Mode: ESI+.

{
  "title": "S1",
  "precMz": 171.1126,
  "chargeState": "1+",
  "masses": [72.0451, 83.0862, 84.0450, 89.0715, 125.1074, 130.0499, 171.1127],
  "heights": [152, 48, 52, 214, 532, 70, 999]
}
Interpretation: C8H15N2O2+; most likely C8H14N2O2 as [M+H]+. No structure assigned. Class: Carboxylic acids and derivatives. The spectrum may be mixed. tR 12.5 min. Energy setting: 35.
Peak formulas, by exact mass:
171.1127 = precursor
125.1074 = C7H13N2+ (loss of CH2O2)
89.0715 = C3H9N2O+ (loss of C5H6O)
84.0450 = C4H6NO+ (loss of C4H9NO)
83.0862 = C6H11+ (loss of C2H4N2O2)
72.0451 = C3H6NO+ (loss of C5H9NO)

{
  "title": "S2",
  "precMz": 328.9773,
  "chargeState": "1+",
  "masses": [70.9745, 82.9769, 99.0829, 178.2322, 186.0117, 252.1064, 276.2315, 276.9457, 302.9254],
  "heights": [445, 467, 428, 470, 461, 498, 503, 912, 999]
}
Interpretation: Likely inorganic or metal-containing ion. A better scan would help confirm this. tR 12.8 min. Energy setting: 35.

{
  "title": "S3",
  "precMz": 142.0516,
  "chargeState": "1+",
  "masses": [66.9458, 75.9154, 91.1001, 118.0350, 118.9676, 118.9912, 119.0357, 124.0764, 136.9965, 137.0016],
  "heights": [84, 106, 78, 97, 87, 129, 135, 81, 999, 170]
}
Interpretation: No formula scored well. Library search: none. tR 12.9 min. Energy setting: 35.

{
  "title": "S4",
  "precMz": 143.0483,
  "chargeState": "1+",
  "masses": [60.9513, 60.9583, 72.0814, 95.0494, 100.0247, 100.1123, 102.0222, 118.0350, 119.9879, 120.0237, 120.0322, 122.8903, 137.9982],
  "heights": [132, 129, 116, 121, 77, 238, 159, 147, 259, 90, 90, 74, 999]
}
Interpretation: Low-mass fragments fit 95.0494 C6H7O+. No formula scored well. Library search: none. tR 12.8 min. Energy setting: 35.

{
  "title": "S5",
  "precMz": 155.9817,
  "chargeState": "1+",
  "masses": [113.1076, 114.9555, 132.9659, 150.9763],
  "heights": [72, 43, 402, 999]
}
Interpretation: Likely inorganic or metal-containing ion. tR 12.8 min. Energy setting: 35.

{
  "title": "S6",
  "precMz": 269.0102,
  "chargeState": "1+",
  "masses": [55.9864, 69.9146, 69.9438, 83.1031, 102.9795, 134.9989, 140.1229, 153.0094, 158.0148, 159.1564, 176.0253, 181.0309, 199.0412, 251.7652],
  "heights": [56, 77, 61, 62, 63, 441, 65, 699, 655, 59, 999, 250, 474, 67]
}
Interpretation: Likely metal adduct ion. tR 13.0 min. Energy setting: 35.

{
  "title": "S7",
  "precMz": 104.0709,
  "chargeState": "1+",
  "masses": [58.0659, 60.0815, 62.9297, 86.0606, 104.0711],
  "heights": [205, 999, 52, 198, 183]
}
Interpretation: C4H10NO2+; most likely C4H9NO2 as [M+H]+. No structure assigned. tR 13.0 min. Energy setting: 35.
Possible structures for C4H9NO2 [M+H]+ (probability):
gamma-Aminobutyric acid, NCCCC(=O)O 7%
propylcarbamic acid, CCCNC(=O)O 6%
3-aminoisobutanoic acid, CC(CN)C(=O)O 3%
HBA, CC(O)CC(N)=O 3%
not listed 81%
Peak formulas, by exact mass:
104.0711 = precursor
86.0606 = C4H8NO+ (loss of H2O)
60.0815 = C3H10N+ (loss of CO2)
58.0659 = C3H8N+ (loss of CH2O2)

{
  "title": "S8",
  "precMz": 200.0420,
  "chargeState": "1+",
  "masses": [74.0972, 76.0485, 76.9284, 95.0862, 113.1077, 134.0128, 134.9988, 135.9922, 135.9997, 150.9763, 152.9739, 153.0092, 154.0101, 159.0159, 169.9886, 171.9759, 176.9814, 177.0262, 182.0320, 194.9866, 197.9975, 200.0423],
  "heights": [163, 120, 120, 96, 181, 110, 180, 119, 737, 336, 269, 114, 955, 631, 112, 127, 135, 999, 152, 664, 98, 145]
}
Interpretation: Losses from the precursor: H2O to 182.0320. No formula scored well. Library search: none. tR 12.9 min. Energy setting: 35.

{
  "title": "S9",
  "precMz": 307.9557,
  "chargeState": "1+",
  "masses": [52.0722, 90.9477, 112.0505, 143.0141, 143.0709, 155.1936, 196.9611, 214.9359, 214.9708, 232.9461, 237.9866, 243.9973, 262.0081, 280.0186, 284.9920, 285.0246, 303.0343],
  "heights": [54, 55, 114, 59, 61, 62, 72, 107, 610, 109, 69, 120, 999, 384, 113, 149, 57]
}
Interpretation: Likely inorganic or metal-containing ion. A better scan would help confirm this. The spectrum may be mixed. tR 12.7 min. Energy setting: 35.

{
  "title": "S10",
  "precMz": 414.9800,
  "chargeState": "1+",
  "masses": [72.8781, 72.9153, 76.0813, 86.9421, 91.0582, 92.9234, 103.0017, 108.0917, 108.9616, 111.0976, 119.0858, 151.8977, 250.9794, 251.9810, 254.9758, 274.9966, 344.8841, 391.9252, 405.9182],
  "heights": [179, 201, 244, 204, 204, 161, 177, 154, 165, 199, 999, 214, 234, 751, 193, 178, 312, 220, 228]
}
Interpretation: Likely inorganic or metal-containing ion. tR 12.7 min. Energy setting: 35.

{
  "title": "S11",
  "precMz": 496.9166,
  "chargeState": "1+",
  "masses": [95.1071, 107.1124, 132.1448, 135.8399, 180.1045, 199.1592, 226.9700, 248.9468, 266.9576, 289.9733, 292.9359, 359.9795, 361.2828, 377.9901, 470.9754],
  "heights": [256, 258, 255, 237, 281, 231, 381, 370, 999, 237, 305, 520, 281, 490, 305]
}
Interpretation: Likely inorganic or metal-containing ion. A better scan would help confirm this. tR 12.5 min. Energy setting: 35.

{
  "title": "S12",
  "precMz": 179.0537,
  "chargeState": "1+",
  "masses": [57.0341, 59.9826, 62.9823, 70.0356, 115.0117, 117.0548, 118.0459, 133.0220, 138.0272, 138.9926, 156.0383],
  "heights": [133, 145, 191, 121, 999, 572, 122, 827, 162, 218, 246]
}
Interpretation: Low-mass fragments fit 117.0548 C5H9O3+, 57.0341 C3H5O+. No formula scored well. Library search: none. tR 12.7 min. Energy setting: 35.

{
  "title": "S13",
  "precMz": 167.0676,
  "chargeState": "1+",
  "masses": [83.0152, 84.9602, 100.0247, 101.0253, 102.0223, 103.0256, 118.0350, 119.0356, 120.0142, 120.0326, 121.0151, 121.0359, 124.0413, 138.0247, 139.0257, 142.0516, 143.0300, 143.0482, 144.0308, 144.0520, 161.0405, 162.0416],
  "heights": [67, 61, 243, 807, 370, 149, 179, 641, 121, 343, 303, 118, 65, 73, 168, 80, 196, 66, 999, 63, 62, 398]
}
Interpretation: Low-mass fragments fit 119.0356 C5H3N4+. No formula scored well. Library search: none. The spectrum may be mixed. tR 12.7 min. Energy setting: 35.

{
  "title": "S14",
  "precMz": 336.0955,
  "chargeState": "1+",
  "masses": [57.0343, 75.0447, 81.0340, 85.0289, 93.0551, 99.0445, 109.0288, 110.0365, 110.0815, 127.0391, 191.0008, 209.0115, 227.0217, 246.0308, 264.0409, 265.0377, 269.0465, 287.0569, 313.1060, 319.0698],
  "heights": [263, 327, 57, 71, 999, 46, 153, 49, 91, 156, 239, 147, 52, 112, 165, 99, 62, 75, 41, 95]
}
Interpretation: Tentatively O=S(=O)(O)CC1OC(OCC(O)CO)C(O)C(O)C1O or a related isomer (C9H18O10S, [M+NH4]+). Class: Glycerolipids. tR 12.5 min. Energy setting: 35.
Possible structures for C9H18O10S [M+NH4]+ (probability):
O=S(=O)(O)CC1OC(OCC(O)CO)C(O)C(O)C1O 66%
O=S(=O)(O)CC1OC(OC(CO)CO)C(O)C(O)C1O 9%
not listed 25%
Peak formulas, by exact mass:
319.0698 = C9H19O10S+ (loss of NH3)
265.0377 = C9H13O7S+ (loss of H9NO3)
227.0217 = C6H11O7S+ (loss of C3H11NO3)
209.0115 = C6H9O6S+ (loss of C3H13NO4)
191.0008 = C6H7O5S+ (loss of C3H15NO5)
127.0391 = C6H7O3+
109.0288 = C6H5O2+
99.0445 = C5H7O2+
93.0551 = C3H9O3+
85.0289 = C4H5O2+
81.0340 = C5H5O+
75.0447 = C3H7O2+
57.0343 = C3H5O+

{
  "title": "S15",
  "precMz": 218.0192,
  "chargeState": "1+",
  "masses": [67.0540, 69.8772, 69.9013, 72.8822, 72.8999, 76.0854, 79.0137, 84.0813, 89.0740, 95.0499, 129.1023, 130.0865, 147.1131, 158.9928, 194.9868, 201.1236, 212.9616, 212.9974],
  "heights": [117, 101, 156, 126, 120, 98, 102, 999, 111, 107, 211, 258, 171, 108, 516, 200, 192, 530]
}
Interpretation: Low-mass fragments fit 67.0540 C5H7+. No formula scored well. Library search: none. tR 12.7 min. Energy setting: 35.

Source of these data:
Instrument: Q Exactive
This injection: run type: pooled QC; method: HILIC positive mode DDA; material: Marine particulate matter; chromatography: HILIC; SeQuant ZIC- pHILIC (150 x 2.1mm,5um)
Study: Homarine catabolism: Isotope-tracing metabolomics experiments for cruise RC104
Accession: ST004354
